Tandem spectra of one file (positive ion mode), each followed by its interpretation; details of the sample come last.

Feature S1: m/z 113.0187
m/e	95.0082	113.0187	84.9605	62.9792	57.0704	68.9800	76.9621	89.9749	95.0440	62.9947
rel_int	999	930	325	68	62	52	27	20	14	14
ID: Mass differences fit H2O to 95.0082. Retention time: 1409 s.

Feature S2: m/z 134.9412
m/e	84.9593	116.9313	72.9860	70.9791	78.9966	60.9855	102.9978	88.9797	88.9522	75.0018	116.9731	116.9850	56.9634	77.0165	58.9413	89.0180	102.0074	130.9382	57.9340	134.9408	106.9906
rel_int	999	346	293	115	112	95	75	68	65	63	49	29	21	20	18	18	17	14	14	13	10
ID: Reads as inorganic or metal-containing ion. Confidence 0.80. Retention time: 1411 s.

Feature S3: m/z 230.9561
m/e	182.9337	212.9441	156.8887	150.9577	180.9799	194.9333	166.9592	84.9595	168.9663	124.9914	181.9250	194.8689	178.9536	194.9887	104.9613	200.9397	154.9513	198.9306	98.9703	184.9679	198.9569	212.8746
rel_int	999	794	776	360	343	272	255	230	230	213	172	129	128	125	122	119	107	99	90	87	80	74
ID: Reads as inorganic or metal-containing ion. Confidence 0.65. Retention time: 1421 s.

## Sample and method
Species: Mus musculus
MS platform: 6545 Q-TOF LC/MS
Preparation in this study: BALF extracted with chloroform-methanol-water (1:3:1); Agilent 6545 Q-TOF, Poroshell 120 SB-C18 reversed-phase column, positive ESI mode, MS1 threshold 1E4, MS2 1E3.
Treatment: ARDS, engineered EVs (IL10)
Material: bronchoalveolar lavage fluid
Latitude and longitude as deposited: 40.00 N, 83.02 W
Extract: chloroform-methanol-water (1:3:1)
Health: ARDS
Data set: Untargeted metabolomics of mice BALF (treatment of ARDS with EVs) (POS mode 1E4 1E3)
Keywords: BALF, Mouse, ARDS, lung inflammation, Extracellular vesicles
